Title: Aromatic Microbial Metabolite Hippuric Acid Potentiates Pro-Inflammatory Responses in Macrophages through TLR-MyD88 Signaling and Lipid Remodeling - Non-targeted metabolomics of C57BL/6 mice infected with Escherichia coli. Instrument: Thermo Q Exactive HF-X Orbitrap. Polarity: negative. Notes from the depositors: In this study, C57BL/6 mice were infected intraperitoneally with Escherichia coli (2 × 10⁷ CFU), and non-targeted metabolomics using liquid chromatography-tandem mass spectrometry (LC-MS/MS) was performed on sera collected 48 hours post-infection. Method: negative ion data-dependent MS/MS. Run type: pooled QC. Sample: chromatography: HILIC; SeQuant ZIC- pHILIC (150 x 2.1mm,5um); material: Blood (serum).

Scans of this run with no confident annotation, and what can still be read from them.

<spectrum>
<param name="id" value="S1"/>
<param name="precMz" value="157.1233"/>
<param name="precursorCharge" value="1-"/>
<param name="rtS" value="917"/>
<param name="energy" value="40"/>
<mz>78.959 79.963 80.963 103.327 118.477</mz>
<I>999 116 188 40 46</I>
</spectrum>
Best ion formula, uncertain: C9H17O2-. Some main peaks are unassigned, so the spectrum may be mixed. The spectrum may be mixed.

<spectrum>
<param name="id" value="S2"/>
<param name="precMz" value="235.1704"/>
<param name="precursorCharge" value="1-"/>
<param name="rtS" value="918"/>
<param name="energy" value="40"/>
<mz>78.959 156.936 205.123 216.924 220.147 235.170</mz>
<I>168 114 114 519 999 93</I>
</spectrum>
[M-H]- of C15H24O2; best candidate, uncertain: 2,6-di-tert-butyl-4-methoxyphenol, COc1cc(C(C)(C)C)c(O)c(C(C)(C)C)c1. Estimated probability 0.55. The spectrum may be mixed.
Chance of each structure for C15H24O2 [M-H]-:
  2,6-di-tert-butyl-4-methoxyphenol, COc1cc(C(C)(C)C)c(O)c(C(C)(C)C)c1, p=55%
  2,5-Di-tert-butyl-4-methoxyphenol, COc1cc(C(C)(C)C)c(O)cc1C(C)(C)C, p=17%
  none of these, p=28%

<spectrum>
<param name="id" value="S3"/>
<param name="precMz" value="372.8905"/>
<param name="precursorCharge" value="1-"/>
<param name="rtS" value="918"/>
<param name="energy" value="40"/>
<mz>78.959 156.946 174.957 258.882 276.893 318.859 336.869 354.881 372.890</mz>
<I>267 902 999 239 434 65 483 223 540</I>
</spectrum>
Reads as inorganic or metal-containing ion. Estimated probability 0.80. The spectrum may be mixed.

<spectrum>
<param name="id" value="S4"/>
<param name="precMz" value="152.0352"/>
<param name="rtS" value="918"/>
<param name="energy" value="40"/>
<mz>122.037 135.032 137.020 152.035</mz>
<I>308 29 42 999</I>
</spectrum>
Ion C7H6NO3-, likely [M-H]- of C7H7NO3; structure open.

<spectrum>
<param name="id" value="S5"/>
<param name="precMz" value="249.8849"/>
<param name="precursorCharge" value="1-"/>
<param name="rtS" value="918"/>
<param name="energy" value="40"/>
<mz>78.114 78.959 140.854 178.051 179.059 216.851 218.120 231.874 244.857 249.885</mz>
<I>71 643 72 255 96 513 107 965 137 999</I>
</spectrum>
Reads as inorganic or metal-containing ion. Estimated probability 0.80. The spectrum may be mixed.

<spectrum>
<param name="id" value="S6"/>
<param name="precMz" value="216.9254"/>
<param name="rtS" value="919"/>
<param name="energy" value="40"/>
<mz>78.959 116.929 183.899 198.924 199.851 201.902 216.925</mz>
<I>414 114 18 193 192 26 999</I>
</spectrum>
Reads as inorganic or metal-containing ion. Estimated probability 0.80. The spectrum may be mixed.

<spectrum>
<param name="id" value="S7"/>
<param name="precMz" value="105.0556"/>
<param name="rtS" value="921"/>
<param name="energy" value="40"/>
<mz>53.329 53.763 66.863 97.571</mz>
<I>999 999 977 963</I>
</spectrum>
Best ion formula, uncertain: C4H9O3-. Another ion of the same compound would help confirm this. Some main peaks are unassigned, so the spectrum may be mixed.

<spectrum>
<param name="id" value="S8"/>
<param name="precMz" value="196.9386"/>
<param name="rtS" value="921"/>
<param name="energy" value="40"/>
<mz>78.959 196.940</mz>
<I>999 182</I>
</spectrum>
Reads as inorganic or metal-containing ion. Estimated probability 0.80.

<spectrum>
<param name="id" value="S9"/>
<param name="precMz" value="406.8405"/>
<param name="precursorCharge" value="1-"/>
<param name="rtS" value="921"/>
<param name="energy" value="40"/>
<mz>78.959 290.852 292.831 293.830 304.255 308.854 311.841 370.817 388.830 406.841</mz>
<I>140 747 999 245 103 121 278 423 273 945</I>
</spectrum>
Reads as inorganic or metal-containing ion. Estimated probability 0.80.

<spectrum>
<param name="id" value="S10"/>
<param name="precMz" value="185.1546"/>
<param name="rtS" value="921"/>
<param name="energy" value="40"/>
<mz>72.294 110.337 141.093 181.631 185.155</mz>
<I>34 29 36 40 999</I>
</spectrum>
Composition C11H21O2-; not identified further. This scan alone may not settle the call.

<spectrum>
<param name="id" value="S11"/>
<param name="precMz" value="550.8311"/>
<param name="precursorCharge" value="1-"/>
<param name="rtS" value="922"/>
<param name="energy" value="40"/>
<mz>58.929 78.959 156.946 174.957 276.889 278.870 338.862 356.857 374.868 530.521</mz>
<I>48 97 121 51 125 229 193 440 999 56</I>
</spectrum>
Reads as inorganic or metal-containing ion. Estimated probability 0.80.

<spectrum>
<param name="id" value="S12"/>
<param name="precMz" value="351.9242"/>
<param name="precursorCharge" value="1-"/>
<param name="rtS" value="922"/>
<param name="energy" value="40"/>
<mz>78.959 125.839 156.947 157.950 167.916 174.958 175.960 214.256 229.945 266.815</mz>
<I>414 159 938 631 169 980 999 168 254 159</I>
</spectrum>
Reads as inorganic or metal-containing ion. Estimated probability 0.80.

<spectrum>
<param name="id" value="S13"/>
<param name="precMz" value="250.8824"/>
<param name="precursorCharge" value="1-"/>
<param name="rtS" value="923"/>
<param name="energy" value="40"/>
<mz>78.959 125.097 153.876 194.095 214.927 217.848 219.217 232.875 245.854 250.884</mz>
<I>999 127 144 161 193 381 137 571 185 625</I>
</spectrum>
Reads as inorganic or metal-containing ion. Estimated probability 0.80.

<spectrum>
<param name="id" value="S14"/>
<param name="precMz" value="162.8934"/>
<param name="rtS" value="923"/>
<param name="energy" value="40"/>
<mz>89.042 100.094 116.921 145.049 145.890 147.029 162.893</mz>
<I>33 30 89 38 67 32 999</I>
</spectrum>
Reads as inorganic or metal-containing ion. This scan alone may not settle the call. Estimated probability 0.78. The spectrum may be mixed.

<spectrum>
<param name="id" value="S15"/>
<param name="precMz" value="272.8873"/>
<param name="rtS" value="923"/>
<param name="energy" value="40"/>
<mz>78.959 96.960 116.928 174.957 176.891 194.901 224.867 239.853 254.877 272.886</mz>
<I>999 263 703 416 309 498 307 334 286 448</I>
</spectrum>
Reads as inorganic or metal-containing ion. Estimated probability 0.80.

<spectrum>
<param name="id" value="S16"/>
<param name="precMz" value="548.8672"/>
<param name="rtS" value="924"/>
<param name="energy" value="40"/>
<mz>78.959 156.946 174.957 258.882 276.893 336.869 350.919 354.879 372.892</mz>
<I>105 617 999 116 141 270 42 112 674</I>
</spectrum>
Reads as inorganic or metal-containing ion. Estimated probability 0.80.

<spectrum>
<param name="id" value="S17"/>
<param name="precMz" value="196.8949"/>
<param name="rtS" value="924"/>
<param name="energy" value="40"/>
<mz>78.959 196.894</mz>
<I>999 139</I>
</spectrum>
Reads as inorganic or metal-containing ion. Estimated probability 0.80. The spectrum may be mixed.

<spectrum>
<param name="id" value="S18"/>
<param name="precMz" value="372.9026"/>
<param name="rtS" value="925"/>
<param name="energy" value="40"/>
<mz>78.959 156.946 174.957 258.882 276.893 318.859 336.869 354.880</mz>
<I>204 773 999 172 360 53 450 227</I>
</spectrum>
Reads as inorganic or metal-containing ion. Estimated probability 0.80.

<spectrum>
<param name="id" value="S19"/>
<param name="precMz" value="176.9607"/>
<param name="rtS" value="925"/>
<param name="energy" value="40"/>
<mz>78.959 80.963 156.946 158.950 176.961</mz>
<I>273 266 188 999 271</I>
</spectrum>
Reads as inorganic or metal-containing ion. Estimated probability 0.80.

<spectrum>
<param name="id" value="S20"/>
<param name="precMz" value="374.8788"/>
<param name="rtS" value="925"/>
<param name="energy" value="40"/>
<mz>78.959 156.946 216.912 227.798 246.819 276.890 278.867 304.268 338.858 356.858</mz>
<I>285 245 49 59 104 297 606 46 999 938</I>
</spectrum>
Reads as inorganic or metal-containing ion. Estimated probability 0.80. The spectrum may be mixed.

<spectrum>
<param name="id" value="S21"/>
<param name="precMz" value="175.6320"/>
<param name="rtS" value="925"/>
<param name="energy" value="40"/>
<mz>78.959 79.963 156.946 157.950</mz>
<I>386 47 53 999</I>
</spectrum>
Reads as inorganic or metal-containing ion. Estimated probability 0.80. The spectrum may be mixed.

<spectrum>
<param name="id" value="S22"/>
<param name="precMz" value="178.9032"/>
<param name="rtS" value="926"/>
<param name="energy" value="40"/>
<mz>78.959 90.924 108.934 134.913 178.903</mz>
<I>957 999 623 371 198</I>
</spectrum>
Reads as inorganic or metal-containing ion. Estimated probability 0.80.

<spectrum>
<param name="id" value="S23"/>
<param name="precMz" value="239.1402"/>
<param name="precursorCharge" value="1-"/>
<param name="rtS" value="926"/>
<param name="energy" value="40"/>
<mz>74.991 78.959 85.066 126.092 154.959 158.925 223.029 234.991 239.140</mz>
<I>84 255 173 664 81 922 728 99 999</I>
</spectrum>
Best ion formula, uncertain: C12H19N2O3-. The spectrum may be mixed.

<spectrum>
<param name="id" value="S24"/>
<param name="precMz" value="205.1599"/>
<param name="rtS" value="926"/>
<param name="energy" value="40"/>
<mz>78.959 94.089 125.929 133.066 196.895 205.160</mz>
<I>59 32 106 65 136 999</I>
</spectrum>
Ion C14H21O-, likely [M-H]- of C14H22O; structure open.

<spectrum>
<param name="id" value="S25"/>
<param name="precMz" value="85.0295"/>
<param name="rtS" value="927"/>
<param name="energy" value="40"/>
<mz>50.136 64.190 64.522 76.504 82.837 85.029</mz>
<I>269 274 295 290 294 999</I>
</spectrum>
Composition C4H5O2-; not identified further. May be an in-source fragment. Some main peaks are unassigned, so the spectrum may be mixed.

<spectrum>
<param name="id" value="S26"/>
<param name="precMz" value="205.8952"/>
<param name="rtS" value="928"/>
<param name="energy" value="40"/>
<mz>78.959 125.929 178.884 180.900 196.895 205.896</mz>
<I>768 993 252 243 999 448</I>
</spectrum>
Reads as inorganic or metal-containing ion. Estimated probability 0.80.

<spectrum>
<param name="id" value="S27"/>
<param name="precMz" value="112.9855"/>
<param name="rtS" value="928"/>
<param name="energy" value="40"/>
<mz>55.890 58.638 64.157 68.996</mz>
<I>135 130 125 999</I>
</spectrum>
Precursor loses CO2 to 68.996. Ion C2F3O2-, likely [M-H]- of C2HF3O2; structure open. This scan alone may not settle the call. Estimated probability 0.73.
Chance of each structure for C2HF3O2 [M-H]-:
  Trifluoroacetic acid, O=C(O)C(F)(F)F, p=36%
  2,2-difluoro-2-hydroxyacetyl fluoride, O=C(F)C(O)(F)F, p=4%
  3,3,4-trifluorodioxetane, FC1OOC1(F)F, p=3%
  none of these, p=57%

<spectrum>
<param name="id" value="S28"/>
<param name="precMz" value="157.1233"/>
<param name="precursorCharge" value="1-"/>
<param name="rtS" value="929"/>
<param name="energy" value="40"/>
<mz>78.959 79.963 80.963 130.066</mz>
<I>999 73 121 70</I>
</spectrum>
Best ion formula, uncertain: C9H17O2-. Some main peaks are unassigned, so the spectrum may be mixed. The spectrum may be mixed.

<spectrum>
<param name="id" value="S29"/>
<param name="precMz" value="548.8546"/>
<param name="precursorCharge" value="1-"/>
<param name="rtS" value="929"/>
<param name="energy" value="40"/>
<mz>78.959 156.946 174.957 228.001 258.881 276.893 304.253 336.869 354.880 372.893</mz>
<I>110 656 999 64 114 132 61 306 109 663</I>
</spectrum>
Reads as inorganic or metal-containing ion. Estimated probability 0.80. The spectrum may be mixed.

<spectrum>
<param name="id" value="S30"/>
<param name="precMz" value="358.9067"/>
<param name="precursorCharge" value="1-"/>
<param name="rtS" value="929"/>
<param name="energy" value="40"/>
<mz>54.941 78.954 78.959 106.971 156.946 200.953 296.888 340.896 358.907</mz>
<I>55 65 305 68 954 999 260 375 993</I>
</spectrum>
Reads as inorganic or metal-containing ion. Estimated probability 0.80.
